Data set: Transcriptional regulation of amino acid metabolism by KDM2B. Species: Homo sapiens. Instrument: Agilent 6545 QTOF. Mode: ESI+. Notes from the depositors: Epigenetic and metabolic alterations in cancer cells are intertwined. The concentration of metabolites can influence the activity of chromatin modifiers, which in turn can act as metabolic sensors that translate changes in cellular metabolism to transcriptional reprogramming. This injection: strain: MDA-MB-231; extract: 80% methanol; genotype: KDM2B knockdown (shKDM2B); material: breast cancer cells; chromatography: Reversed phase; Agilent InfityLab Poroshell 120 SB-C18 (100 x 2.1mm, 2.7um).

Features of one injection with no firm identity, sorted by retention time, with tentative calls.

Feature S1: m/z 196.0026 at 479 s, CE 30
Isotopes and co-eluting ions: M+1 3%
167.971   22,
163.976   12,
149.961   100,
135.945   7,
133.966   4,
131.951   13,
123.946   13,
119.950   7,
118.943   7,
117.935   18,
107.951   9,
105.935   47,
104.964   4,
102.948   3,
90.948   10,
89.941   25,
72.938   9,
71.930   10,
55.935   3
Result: Likely inorganic or metal-containing ion. Estimated probability 0.80.

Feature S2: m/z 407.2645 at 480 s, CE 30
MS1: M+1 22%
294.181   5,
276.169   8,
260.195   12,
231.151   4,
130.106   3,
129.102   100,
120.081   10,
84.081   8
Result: [M+H]+ of C21H34N4O4; a weak lead is Lys-Phe-Leu, CC(C)CC(NC(=O)C(Cc1ccccc1)NC(=O)C(N)CCCCN)C(=O)O or something close to it. Likely class: Polypeptides. Estimated probability 0.52.
Peak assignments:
84.081 C5H10N+
120.081 C8H10N+
129.102 C6H13N2O+
294.181 C15H24N3O3+
Chance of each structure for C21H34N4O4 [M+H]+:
0.08 Lys-Phe-Leu, CC(C)CC(NC(=O)C(Cc1ccccc1)NC(=O)C(N)CCCCN)C(=O)O
0.05 Lys-Phe-Ile, CCC(C)C(NC(=O)C(Cc1ccccc1)NC(=O)C(N)CCCCN)C(=O)O
0.87 something else

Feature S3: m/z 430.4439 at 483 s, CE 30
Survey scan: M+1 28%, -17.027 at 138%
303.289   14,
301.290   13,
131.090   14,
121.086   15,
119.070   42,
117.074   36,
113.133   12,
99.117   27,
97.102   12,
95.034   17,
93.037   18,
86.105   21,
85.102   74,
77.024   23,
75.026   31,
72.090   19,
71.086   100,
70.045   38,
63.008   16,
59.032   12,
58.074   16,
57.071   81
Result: Low-mass fragments fit 121.086 C5H13O3+, 119.070 C5H11O3+, 113.133 C8H17+, 99.117 C7H15+, 97.102 C7H13+, 85.102 C6H13+, 77.024 C2H5O3+. Formula: undetermined. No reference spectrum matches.

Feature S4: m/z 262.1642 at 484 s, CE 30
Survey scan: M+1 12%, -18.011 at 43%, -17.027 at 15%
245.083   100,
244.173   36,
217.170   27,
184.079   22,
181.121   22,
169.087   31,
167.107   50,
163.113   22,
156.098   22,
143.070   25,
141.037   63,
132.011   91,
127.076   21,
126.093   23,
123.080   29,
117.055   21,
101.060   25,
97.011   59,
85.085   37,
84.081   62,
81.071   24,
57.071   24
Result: Tentative composition C12H24NO5+. A better scan would help confirm this.

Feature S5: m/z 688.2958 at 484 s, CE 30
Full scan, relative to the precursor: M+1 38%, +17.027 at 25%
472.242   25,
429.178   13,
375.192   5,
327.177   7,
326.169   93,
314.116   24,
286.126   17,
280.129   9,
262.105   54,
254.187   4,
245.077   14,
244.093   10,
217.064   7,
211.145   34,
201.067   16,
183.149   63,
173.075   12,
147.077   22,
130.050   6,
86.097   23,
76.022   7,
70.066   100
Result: Tentative composition C28H46N7O11S+. Estimated probability 0.51.
Peak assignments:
70.066 C4H8N+
76.022 C2H6NS+
86.097 C5H12N+
130.050 C5H8NO3+
147.077 C5H11N2O3+
173.075 C7H13N2OS+
183.149 C10H19N2O+
201.067 C11H9N2O2+
211.145 C11H19N2O2+
244.093 C9H14N3O5+
245.077 C7H11N5O5+•
254.187 C13H24N3O2+
262.105 C9H16N3O6+
472.242 C20H34N5O8+

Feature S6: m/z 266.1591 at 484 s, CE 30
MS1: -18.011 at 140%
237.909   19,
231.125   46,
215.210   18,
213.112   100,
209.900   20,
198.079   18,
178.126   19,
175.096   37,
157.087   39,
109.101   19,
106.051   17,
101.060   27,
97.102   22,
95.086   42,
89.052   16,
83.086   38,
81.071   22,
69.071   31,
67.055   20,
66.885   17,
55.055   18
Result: The ion is C11H24NO6+. Likely class: Hydroxy acids and derivatives. Estimated probability 1.00.
Peak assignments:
55.055 C4H7+
67.055 C5H7+
69.071 C5H9+
81.071 C6H9+
83.086 C6H11+
95.086 C7H11+
97.102 C7H13+
101.060 C5H9O2+
109.101 C8H13+
157.087 C8H13O3+
175.096 C8H15O4+

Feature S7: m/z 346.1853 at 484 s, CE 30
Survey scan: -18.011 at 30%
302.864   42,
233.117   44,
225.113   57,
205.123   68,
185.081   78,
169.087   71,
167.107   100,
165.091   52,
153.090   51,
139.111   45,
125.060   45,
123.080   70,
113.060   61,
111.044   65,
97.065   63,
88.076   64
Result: The ion is C16H28NO7+. A better scan would help confirm this. Estimated probability 0.92.
Peak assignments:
97.065 C6H9O+
111.044 C6H7O2+
113.060 C6H9O2+
123.080 C8H11O+
125.060 C7H9O2+
139.111 C9H15O+
165.091 C10H13O2+
167.107 C10H15O2+
169.087 C9H13O3+
185.081 C9H13O4+
205.123 C13H17O2+
225.113 C12H17O4+

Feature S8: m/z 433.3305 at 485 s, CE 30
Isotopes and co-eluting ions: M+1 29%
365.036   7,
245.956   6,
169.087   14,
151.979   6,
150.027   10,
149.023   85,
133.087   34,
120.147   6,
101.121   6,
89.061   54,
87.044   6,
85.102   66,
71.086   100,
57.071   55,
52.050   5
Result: C27H45O4+; most likely C27H44O4 as [M+H]+. No structure assigned. Likely class: Benzene and substituted derivatives. Estimated probability 0.88.
Peak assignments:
57.071 C4H9+
71.086 C5H11+
85.102 C6H13+
87.044 C4H7O2+
149.023 C8H5O3+
169.087 C9H13O3+
Chance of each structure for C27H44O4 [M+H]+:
0.14 CC(C)CCCCCCCOC(=O)c1ccccc1C(=O)OCCCCCCC(C)C
0.09 2-O-decyl 1-O-nonyl benzene-1,2-dicarboxylate, CCCCCCCCCCOC(=O)c1ccccc1C(=O)OCCCCCCCCC
0.77 something else

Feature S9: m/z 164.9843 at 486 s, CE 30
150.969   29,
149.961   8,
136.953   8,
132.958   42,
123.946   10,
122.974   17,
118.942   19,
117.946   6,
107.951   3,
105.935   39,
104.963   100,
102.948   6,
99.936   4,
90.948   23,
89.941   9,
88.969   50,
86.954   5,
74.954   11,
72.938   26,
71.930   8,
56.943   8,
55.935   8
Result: Likely inorganic or metal-containing ion. Estimated probability 0.80.

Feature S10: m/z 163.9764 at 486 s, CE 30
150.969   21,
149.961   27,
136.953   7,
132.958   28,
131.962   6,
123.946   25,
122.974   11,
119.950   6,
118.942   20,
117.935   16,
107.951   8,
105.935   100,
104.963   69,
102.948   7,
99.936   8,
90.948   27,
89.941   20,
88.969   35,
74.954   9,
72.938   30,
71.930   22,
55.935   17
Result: Likely inorganic or metal-containing ion. Estimated probability 0.80.

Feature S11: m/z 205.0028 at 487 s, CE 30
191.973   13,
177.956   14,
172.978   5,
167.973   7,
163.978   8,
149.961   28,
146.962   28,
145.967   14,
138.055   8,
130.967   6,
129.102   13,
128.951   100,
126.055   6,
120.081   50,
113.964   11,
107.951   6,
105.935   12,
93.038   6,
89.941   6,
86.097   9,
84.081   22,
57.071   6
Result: Likely iron adduct ion: FeC5H11NO4+. Estimated probability 0.96.

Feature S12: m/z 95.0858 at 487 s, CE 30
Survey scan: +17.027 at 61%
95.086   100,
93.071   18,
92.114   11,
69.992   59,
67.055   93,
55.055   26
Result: Tentative composition C7H11+. Estimated probability 0.52.
Peak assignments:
55.055 C4H7+
67.055 C5H7+
95.086 precursor

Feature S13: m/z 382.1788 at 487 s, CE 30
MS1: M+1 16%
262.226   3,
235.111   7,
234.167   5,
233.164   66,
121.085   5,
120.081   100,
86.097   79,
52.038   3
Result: [M+H]+ of C18H27N3O4S; a weak lead is Phe-Ile-Cys, CCC(C)C(NC(=O)C(N)Cc1ccccc1)C(=O)NC(CS)C(=O)O or something close to it. Likely class: Polypeptides. Estimated probability 0.53.
Peak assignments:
86.097 C5H12N+
120.081 C8H10N+
Chance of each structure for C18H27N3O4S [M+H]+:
0.13 Phe-Leu-Cys, CC(C)CC(NC(=O)C(N)Cc1ccccc1)C(=O)NC(CS)C(=O)O
0.10 Phe-Ile-Cys, CCC(C)C(NC(=O)C(N)Cc1ccccc1)C(=O)NC(CS)C(=O)O
0.77 something else

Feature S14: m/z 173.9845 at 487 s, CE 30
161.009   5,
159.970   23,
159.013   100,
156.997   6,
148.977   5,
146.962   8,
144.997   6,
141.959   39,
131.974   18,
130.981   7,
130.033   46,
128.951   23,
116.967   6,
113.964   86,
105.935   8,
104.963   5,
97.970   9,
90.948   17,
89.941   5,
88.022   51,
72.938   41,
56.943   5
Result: Likely inorganic or metal-containing ion. Estimated probability 0.80.

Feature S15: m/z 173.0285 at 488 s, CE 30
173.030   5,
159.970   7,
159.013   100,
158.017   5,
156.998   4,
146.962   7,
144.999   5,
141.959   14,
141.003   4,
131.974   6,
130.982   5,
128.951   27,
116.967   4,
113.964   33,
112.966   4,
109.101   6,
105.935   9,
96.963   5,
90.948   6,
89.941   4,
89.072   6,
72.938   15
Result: Likely inorganic or metal-containing ion. Estimated probability 0.80.

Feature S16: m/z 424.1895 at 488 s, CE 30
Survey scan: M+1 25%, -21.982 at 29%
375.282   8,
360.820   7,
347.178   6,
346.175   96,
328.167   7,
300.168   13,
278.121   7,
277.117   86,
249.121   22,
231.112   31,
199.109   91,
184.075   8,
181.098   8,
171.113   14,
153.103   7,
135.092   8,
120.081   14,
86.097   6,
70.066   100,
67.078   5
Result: Low-mass fragments fit 171.113 C8H15N2O2+, 153.103 C8H13N2O+, 135.092 C8H11N2+, 120.081 C8H10N+, 86.097 C5H12N+, 70.066 C4H8N+. Possible markers: 70.066 (proline immonium). Formula: undetermined. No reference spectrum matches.

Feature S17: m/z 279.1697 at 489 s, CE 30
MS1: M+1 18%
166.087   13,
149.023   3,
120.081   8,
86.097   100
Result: [M+H]+ of C15H22N2O3; a weak lead is H-Leu-Phe-OH, CC(C)CC(N)C(=O)NC(Cc1ccccc1)C(=O)O or something close to it. Likely class: Carboxylic acids and derivatives. Estimated probability 0.52.
Peak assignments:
86.097 C5H12N+
120.081 C8H10N+
166.087 C9H12NO2+
Chance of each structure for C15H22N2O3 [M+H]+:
0.52 H-Leu-Phe-OH, CC(C)CC(N)C(=O)NC(Cc1ccccc1)C(=O)O
0.06 H-Ile-Phe, CCC(C)C(N)C(=O)NC(Cc1ccccc1)C(=O)O
0.42 something else

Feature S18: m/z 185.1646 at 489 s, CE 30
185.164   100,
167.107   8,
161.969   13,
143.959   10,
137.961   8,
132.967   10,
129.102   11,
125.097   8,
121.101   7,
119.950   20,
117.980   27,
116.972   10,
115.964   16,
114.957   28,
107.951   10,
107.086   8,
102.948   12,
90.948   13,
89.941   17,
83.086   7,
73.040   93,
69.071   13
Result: Tentative composition C10H21N2O+.

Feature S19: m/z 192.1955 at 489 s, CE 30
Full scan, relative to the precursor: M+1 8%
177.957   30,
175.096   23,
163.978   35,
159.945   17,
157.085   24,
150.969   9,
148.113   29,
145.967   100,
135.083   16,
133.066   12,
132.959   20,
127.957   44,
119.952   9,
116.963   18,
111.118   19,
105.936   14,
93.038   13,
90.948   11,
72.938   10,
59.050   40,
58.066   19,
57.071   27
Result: C10H26NO2+; most likely C10H22O2 as [M+NH4]+. No structure assigned. Some main peaks are unassigned, so the spectrum may be mixed.

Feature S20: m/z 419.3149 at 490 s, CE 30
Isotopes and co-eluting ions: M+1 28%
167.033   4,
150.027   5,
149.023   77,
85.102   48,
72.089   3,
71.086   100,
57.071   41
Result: Ranked ion formulas (unconfirmed): C26H43O4+ (score 0.90, explains 56%). Assuming C26H43O4+: peaks explained: 149.023 C8H5O3+, 85.102 C6H13+, 71.086 C5H11+, 57.071 C4H9+. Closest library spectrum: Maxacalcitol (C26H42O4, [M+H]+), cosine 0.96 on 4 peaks; too weak to name it.

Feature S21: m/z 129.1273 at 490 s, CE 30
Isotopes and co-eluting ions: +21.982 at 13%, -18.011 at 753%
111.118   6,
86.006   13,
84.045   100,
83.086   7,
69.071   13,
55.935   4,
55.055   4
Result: The ion is C8H17O+. Another ion of the same compound would help confirm this. Some main peaks are unassigned, so the spectrum may be mixed.

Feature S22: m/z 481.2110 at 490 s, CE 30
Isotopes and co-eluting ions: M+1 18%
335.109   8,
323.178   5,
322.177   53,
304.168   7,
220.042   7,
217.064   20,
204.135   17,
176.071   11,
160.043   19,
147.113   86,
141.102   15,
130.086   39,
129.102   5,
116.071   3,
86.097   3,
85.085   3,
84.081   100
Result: [M+H]+ of C22H32N4O6S; a weak lead is penicilloyl polylysine, CC1(C)SC(C(NC(=O)Cc2ccccc2)C(=O)NCCCCC(N)C(=O)O)NC1C(=O)O or something close to it. Likely class: Carboxylic acids and derivatives. Estimated probability 0.52.
Peak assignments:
84.081 C5H10N+
129.102 C6H13N2O+
130.086 C6H12NO2+
141.102 C7H13N2O+
147.113 C6H15N2O2+
160.043 C6H10NO2S+
176.071 C10H10NO2+
204.135 C8H18N3O3+
322.177 C16H24N3O4+
Chance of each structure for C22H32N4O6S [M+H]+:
0.33 penicilloyl polylysine, CC1(C)SC(C(NC(=O)Cc2ccccc2)C(=O)NCCCCC(N)C(=O)O)NC1C(=O)O
0.67 something else
